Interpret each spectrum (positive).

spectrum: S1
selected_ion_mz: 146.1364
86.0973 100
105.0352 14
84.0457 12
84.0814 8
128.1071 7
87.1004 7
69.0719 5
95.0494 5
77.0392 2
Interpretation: No confident formula. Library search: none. Elutes at 0.3 min.

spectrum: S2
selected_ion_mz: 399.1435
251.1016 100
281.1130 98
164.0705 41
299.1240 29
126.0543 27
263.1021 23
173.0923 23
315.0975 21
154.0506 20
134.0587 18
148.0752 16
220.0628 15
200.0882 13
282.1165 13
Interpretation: No confident formula. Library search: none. Elutes at 0.3 min.

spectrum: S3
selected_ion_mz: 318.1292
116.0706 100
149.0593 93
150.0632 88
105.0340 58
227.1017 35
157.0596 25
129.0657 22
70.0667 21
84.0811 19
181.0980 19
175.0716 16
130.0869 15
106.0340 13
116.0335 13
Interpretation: Low-mass fragments fit 116.0706 C5H10NO2+, 116.0335 C4H6NO3+, 84.0811 C5H10N+, 70.0667 C4H8N+. No confident formula. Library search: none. Elutes at 0.3 min.

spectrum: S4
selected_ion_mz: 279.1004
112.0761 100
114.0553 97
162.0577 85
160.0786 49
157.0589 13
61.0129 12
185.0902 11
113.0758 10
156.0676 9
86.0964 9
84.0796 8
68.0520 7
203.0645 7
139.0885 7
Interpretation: Tentatively gamma-Glutamylmethionine, CSCCC(NC(=O)CCC(N)C(=O)O)C(=O)O (C10H18N2O5S, [M+H]+). This scan alone may not settle the call. Elutes at 0.4 min.
Candidates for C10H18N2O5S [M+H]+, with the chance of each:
- gamma-Glutamylmethionine, CSCCC(NC(=O)CCC(N)C(=O)O)C(=O)O 0.53
- none of these 0.47

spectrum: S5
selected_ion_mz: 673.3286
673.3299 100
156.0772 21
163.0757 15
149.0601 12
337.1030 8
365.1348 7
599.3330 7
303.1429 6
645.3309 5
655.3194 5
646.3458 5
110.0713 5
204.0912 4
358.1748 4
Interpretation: Neutral losses: H2O to 655.3194, CO to 645.3309, C2H2O3 to 599.3330. No confident formula. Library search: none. Elutes at 1.0 min.

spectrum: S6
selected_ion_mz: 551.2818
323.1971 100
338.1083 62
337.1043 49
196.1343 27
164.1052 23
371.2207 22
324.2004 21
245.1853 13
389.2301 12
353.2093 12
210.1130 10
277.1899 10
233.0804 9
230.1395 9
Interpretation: Neutral losses: C6H10O5 to 389.2301, C6H12O6 to 371.2207. No confident formula. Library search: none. Elutes at 2.4 min.

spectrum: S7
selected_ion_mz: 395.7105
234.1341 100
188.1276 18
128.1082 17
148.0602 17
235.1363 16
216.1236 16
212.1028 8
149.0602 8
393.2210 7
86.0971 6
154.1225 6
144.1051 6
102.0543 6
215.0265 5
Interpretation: Low-mass fragments fit 102.0543 C4H8NO2+, 86.0971 C5H12N+. No confident formula. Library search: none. Elutes at 2.5 min.

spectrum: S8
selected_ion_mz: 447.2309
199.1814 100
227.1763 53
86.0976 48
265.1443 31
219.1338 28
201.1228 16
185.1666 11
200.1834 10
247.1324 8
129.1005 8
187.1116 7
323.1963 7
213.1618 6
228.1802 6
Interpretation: Low-mass fragments fit 86.0976 C5H12N+. No confident formula. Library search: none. Elutes at 2.9 min.

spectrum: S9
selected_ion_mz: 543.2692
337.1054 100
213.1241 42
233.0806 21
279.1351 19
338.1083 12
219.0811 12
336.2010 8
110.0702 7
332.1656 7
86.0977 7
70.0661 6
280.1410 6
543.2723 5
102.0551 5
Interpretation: Low-mass fragments fit 86.0977 C5H12N+, 70.0661 C4H8N+. No confident formula. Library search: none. Elutes at 2.9 min.

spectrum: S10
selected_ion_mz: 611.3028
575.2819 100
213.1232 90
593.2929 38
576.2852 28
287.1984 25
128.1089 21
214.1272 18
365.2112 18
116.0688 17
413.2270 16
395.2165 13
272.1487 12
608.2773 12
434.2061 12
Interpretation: Neutral losses: H2O to 593.2929, 2 H2O to 575.2819, C12H20O10 to 287.1984. Ranked ion formulas (unconfirmed): C30H47N2O9S+ (score 0.09, explains 92%). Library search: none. Elutes at 3.1 min.

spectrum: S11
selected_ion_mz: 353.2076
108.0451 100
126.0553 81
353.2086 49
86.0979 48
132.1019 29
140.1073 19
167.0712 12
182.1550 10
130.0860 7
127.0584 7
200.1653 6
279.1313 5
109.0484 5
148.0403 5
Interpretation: Low-mass fragments fit 86.0979 C5H12N+. Ranked ion formulas (unconfirmed): C18H29N2O5+ (score 0.71, explains 87%). The first would be C18H28N2O5 as [M+H]+. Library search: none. Elutes at 3.1 min.

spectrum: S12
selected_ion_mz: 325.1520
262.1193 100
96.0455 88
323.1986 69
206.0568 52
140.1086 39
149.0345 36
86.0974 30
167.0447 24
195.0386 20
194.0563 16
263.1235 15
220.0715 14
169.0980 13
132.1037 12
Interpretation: Composition C14H21N4O5+; not identified further. This scan alone may not settle the call. Elutes at 3.2 min.

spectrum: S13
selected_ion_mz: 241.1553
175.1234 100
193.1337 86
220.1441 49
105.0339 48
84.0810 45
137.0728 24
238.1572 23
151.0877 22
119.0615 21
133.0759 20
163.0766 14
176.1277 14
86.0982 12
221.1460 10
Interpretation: Low-mass fragments fit 86.0982 C5H12N+, 84.0810 C5H10N+. No confident formula. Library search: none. Elutes at 3.2 min.

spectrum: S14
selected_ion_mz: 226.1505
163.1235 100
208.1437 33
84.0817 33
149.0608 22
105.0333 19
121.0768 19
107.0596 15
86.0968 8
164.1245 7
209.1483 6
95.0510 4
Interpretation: Low-mass fragments fit 86.0968 C5H12N+. No confident formula. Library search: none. Elutes at 3.3 min.

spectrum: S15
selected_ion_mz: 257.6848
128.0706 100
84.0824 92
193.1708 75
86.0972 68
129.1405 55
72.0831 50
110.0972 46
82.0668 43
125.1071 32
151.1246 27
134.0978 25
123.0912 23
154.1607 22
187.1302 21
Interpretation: No confident formula. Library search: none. Elutes at 3.5 min.

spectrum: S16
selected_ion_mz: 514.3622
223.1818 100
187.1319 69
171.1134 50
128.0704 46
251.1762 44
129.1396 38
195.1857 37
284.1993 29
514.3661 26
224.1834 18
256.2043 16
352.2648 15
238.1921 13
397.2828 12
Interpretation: Low-mass fragments fit 129.1396 C7H17N2+. No confident formula. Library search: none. Elutes at 3.5 min.

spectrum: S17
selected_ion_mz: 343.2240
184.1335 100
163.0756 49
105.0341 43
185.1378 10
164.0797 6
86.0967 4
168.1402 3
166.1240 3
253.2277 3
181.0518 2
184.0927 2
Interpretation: Tentative composition C17H31N2O5+. Another ion of the same compound would help confirm this. Elutes at 3.6 min.

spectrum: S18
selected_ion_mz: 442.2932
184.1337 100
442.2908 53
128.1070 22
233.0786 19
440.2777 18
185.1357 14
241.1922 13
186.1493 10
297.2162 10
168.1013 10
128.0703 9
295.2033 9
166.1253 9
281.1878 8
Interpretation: Ranked ion formulas (unconfirmed): C22H40N3O6+ (score 0.15, explains 90%). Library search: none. Elutes at 4.1 min.

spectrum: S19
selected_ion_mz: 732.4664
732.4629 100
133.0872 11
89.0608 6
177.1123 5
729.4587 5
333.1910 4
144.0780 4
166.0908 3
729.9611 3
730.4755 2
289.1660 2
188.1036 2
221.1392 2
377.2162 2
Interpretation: Low-mass fragments fit 89.0608 C4H9O2+. No confident formula. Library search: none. Elutes at 7.1 min.

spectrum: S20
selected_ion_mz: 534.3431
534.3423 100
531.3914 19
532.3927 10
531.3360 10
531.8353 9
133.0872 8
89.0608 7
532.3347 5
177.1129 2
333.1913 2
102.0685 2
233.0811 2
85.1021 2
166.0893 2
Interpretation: Low-mass fragments fit 89.0608 C4H9O2+, 85.1021 C6H13+. No confident formula. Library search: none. Elutes at 7.2 min.

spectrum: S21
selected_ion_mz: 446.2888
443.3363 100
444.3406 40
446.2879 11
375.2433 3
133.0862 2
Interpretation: Tentative composition C24H41NNaO5+. Another ion of the same compound would help confirm this. Some main peaks are unassigned, so the spectrum may be mixed. Elutes at 7.3 min.

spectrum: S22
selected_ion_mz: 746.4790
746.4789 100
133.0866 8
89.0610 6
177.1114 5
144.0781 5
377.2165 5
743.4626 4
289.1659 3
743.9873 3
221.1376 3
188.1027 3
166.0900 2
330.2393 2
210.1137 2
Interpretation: Low-mass fragments fit 89.0610 C4H9O2+. No confident formula. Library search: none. Elutes at 7.7 min.

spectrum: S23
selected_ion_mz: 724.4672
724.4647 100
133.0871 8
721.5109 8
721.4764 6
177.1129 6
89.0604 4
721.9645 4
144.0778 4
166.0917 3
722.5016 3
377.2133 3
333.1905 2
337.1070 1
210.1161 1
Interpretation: Low-mass fragments fit 89.0604 C4H9O2+. No confident formula. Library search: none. Elutes at 7.7 min.

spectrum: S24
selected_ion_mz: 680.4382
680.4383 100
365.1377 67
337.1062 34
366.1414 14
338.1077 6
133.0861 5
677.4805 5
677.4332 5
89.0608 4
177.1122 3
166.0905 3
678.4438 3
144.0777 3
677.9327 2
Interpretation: Low-mass fragments fit 89.0608 C4H9O2+. Ranked ion formulas (unconfirmed): C30H67NO13P+ (score 0.15, explains 81%). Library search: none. Elutes at 7.7 min.

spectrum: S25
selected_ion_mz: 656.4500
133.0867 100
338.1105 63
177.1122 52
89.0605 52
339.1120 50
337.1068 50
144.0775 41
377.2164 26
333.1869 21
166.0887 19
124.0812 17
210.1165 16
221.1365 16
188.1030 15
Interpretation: Low-mass fragments fit 89.0605 C4H9O2+. No confident formula. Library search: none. Elutes at 7.8 min.

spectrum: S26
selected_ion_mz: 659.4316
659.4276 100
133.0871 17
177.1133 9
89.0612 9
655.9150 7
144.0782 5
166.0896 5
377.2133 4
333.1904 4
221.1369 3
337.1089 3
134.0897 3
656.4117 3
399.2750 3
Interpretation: Low-mass fragments fit 89.0612 C4H9O2+. No confident formula. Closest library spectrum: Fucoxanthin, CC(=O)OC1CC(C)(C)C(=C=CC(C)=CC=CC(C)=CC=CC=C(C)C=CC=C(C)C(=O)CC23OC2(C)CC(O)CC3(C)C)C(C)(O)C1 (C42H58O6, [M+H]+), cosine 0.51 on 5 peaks; too weak to name it. Elutes at 7.8 min.

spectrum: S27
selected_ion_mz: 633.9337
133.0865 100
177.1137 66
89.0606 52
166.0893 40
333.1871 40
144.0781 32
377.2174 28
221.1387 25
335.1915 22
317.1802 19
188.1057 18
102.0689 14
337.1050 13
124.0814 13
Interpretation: Low-mass fragments fit 89.0606 C4H9O2+. No confident formula. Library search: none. Elutes at 7.8 min.

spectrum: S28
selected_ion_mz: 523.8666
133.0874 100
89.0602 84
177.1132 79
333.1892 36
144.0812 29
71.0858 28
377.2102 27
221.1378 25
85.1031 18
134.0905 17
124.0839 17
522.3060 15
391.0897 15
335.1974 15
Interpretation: Low-mass fragments fit 89.0602 C4H9O2+, 85.1031 C6H13+, 71.0858 C5H11+. No confident formula. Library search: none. Elutes at 7.9 min.

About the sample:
Organism: Homo sapiens
Mass spectrometer: maXis
Preparation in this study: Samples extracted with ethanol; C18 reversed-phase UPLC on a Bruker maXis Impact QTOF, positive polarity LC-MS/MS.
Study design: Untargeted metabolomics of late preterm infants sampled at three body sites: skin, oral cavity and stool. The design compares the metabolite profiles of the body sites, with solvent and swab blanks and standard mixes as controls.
Method: C18 RP-UPLC maXis Impact positive mode
Material: feces
Clinical group: healthy late preterm infant
Repository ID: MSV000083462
